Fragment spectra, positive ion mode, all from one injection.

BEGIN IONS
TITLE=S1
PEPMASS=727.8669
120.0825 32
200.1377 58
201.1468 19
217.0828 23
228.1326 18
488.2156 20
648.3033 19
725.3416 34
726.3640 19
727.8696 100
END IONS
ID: Not annotated. Eluted at 3.7 min.

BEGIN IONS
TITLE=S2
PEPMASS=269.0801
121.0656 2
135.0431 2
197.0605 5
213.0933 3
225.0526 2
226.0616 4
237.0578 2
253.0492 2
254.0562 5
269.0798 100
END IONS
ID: [M+H]+ of C16H12O4; probably Formononetin, COc1ccc(-c2coc3cc(O)ccc3c2=O)cc1 or a near isomer. Eluted at 5.0 min.

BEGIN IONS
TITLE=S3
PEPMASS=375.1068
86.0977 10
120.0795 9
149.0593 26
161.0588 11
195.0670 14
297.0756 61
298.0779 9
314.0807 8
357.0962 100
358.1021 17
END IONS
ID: Losses from the precursor: H2O to 357.0962. Eluted at 3.4 min.

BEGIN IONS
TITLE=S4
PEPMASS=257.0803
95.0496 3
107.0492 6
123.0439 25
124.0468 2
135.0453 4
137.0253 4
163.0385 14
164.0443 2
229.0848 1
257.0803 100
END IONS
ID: Ion C15H13O4+, likely [M+H]+ of C15H12O4; structure open. This scan alone may not settle the call. Eluted at 3.7 min.
Candidates for C15H12O4 [M+H]+, with the chance of each: Dihydrodaidzein, O=C1c2ccc(O)cc2OCC1c1ccc(O)cc1: 18%; 5-hydroxy-3-(4-hydroxyphenyl)-2,3-dihydrochromen-4-one, O=C1c2c(O)cccc2OCC1c1ccc(O)cc1: 4%; 6-hydroxy-3-(4-hydroxyphenyl)-2,3-dihydrochromen-4-one, O=C1c2cc(O)ccc2OCC1c1ccc(O)cc1: 4%; not listed: 74%
Annotated peaks: 257.0803 C15H13O4+ precursor; 229.0848 C14H13O3+ loss of CO; 163.0385 C9H7O3+ loss of C6H6O; 123.0439 C7H7O2+; 107.0492 C7H7O+; 95.0496 C6H7O+

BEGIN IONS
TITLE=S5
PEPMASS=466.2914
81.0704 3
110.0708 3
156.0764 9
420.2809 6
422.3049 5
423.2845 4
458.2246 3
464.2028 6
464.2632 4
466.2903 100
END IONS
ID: Losses from the precursor: HNCO to 423.2845. Small ions: 156.0764 C6H10N3O2+, 110.0708 C5H8N3+, 81.0704 C6H9+. Eluted at 4.2 min.

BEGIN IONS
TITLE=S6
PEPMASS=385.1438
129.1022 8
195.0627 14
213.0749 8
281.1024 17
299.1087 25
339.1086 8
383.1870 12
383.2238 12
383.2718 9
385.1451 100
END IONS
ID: Small ions: 129.1022 C6H13N2O+. Eluted at 4.0 min.

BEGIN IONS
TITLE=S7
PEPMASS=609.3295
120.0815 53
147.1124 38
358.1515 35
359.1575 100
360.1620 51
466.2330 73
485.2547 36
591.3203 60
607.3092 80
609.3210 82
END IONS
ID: Losses from the precursor: H2O to 591.3203. Small ions: 147.1124 C6H15N2O2+. Eluted at 3.8 min.

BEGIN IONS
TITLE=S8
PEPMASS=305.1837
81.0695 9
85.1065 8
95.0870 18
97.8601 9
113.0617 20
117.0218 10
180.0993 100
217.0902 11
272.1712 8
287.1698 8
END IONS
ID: Small ions: 81.0695 C6H9+. Eluted at 4.2 min.

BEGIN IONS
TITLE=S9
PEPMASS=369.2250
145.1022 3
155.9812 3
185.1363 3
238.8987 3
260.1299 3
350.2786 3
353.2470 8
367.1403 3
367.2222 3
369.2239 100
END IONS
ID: Ion formula C18H34NaO6+; adduct and structure open. This ion alone may not settle the call. Eluted at 4.8 min.

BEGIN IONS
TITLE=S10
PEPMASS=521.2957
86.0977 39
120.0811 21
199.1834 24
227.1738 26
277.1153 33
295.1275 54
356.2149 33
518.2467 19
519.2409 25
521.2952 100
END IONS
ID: Best ion formula, uncertain: C26H41N4O7+. Eluted at 3.5 min.

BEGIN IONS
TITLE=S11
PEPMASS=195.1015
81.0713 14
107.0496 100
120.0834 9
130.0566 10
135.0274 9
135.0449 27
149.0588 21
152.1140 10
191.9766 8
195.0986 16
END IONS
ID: Ion C11H15O3+, likely [M+H]+ of C11H14O3; structure open. Eluted at 4.3 min.
Annotated peaks: 149.0588 C9H9O2+ loss of C2H6O; 135.0449 C8H7O2+ loss of C3H8O; 107.0496 C7H7O+ loss of C4H8O2

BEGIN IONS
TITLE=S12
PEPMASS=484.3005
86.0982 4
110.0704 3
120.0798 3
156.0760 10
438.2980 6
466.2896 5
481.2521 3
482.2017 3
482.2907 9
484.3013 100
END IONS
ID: Losses from the precursor: H2O to 466.2896. Small ions: 156.0760 C6H10N3O2+. Eluted at 3.7 min.

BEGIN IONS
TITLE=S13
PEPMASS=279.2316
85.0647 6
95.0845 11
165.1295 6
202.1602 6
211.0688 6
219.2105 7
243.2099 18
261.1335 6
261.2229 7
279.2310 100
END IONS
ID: Ion formula C18H31O2+; adduct and structure open. Eluted at 4.9 min.

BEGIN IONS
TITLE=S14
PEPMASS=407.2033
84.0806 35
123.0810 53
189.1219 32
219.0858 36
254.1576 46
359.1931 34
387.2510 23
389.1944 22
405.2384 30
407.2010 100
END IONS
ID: Best ion formula, uncertain: C18H35N2O4S2+. This scan alone may not settle the call. Eluted at 4.5 min.

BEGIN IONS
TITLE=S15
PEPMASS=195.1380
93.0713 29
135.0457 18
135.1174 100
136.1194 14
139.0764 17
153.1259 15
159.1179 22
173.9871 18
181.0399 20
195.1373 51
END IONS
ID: Ion formula C12H19O2+; adduct and structure open. Eluted at 4.1 min.

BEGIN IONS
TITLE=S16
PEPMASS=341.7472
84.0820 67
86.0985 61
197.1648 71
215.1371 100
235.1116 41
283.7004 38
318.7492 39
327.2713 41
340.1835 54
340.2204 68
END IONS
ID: Not annotated. Eluted at 3.5 min.

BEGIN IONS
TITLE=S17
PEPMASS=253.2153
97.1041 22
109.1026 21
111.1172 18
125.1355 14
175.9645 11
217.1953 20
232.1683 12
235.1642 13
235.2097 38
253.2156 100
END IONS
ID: Best ion formula, uncertain: C16H29O2+. Eluted at 5.1 min.

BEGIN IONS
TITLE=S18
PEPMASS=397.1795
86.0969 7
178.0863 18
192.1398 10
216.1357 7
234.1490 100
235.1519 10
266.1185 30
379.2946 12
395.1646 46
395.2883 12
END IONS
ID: Best ion formula, uncertain: C19H29N2O5S+. Eluted at 3.5 min.
Annotated peaks: 234.1490 C14H20NO2+; 178.0863 C10H12NO2+; 86.0969 C5H12N+

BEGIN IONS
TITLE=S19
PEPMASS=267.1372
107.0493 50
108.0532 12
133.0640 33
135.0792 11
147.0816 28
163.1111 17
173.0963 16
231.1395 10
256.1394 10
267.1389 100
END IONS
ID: Ion formula C18H19O2+; adduct and structure open. Eluted at 3.8 min.

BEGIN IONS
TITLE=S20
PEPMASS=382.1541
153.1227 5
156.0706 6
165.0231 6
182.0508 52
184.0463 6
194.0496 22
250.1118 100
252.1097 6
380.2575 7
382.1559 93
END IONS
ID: Ion C16H24N5O4S+, likely [M+H]+ of C16H23N5O4S; structure open. Eluted at 4.7 min.
Candidates for C16H23N5O4S [M+H]+, with the chance of each: CSc1nc(NCC=C(C)C)c2ncn(C3OC(CO)C(O)C3O)c2n1: 43%; C=C(C)CCNc1nc(SC)nc2c1ncn2C1OC(CO)C(O)C1O: 9%; not listed: 48%
Annotated peaks: 382.1559 C16H24N5O4S+ precursor; 252.1097 C10H14N5O3+; 250.1118 C11H16N5S+; 194.0496 C7H8N5S+; 184.0463 C5H6N5O3+; 182.0508 C8H10N2OS+•; 165.0231 C6H5N4S+

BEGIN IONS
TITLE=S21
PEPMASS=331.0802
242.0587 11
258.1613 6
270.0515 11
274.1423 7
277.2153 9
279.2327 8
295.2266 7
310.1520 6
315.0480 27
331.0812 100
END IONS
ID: Best ion formula, uncertain: C17H15O7+. Eluted at 4.6 min.

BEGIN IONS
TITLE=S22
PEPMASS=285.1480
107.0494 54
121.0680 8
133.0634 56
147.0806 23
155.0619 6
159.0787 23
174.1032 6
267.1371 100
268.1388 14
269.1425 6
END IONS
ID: Ion formula C18H21O3+; adduct and structure open. Eluted at 3.8 min.
Candidates, with the chance of each: Enterodiol, OCC(Cc1cccc(O)c1)C(CO)Cc1cccc(O)c1 as [M+H-H2O]+: 30%; Oc1cccc(CC2COCC2Cc2cccc(O)c2)c1 as [M+H]+: 10%; not listed: 60%
Annotated peaks: 267.1371 C18H19O2+ loss of H2O; 147.0806 C10H11O+; 107.0494 C7H7O+

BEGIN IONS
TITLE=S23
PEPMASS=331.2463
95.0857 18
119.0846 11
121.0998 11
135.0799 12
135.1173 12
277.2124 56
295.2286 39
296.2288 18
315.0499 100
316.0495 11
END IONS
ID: Small ions: 135.1173 C10H15+, 95.0857 C7H11+. Eluted at 4.6 min.

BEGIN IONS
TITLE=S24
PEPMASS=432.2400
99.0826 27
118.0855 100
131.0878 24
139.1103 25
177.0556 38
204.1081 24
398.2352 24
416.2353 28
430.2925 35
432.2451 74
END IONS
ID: Small ions: 118.0855 C5H12NO2+. Eluted at 4.3 min.

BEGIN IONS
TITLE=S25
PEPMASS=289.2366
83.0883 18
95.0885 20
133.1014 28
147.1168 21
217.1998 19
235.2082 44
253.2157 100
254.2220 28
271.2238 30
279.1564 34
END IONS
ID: Best ion formula, uncertain: C16H33O4+. Eluted at 5.1 min.

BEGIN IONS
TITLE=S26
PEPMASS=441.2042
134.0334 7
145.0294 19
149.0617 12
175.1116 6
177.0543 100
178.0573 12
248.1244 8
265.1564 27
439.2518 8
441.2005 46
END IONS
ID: [M+H]+ of C24H28N2O6; a weak lead is Diferuloyl putrescine, COc1cc(C=CC(=O)NCCCCNC(=O)C=Cc2ccc(O)c(OC)c2)ccc1O or something close to it. This scan alone may not settle the call. Eluted at 4.1 min.
Candidates for C24H28N2O6 [M+H]+, with the chance of each: Diferuloyl putrescine, COc1cc(C=CC(=O)NCCCCNC(=O)C=Cc2ccc(O)c(OC)c2)ccc1O: 35%; COc1ccc(C=CC(=O)NCCCCNC(=O)C=Cc2ccc(OC)c(O)c2)cc1O: 10%; COc1cc(C=CC(=O)N(CCCCN)C(=O)C=Cc2ccc(O)c(OC)c2)ccc1O: 3%; COc1cc(C=CC(=O)NCCCCNC(=O)C=Cc2cccc(O)c2OC)ccc1O: 3%; not listed: 49%
Annotated peaks: 441.2005 C24H29N2O6+ precursor; 177.0543 C10H9O3+; 175.1116 C12H15O+

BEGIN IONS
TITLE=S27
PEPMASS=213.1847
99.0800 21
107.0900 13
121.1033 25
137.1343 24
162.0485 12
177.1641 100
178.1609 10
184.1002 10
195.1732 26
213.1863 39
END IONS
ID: Ion C13H25O2+, likely [M+H]+ of C13H24O2; structure open. Eluted at 3.9 min.
Annotated peaks: 213.1863 C13H25O2+ precursor; 195.1732 C13H23O+ loss of H2O; 177.1641 C13H21+ loss of 2 H2O; 99.0800 C6H11O+

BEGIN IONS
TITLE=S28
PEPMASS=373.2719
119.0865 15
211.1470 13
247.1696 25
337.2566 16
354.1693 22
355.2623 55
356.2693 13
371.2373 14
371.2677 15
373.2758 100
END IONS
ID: Losses from the precursor: H2O to 355.2623. Eluted at 4.4 min.

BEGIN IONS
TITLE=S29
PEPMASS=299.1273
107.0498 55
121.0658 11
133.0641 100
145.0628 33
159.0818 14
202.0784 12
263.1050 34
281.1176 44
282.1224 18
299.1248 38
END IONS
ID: Tentatively Enterolactone, O=C1OCC(Cc2cccc(O)c2)C1Cc1cccc(O)c1 (C18H18O4, [M+H]+). Eluted at 4.6 min.
Candidates for C18H18O4 [M+H]+, with the chance of each: Enterolactone, O=C1OCC(Cc2cccc(O)c2)C1Cc1cccc(O)c1: 58%; 3,4-bis[(4-hydroxyphenyl)methyl]oxolan-2-one, O=C1OCC(Cc2ccc(O)cc2)C1Cc1ccc(O)cc1: 6%; not listed: 36%
Annotated peaks: 299.1248 C18H19O4+ precursor; 281.1176 C18H17O3+ loss of H2O; 202.0784 C16H10+•; 133.0641 C9H9O+; 107.0498 C7H7O+

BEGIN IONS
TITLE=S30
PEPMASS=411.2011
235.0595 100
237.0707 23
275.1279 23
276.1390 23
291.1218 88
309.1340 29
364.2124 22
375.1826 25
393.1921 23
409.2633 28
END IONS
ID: Candidate ion formulas, none certain: C22H27N4O4+ 0.08. Eluted at 3.8 min.

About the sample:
Species: Mus musculus
Acquired on: maXis
Preparation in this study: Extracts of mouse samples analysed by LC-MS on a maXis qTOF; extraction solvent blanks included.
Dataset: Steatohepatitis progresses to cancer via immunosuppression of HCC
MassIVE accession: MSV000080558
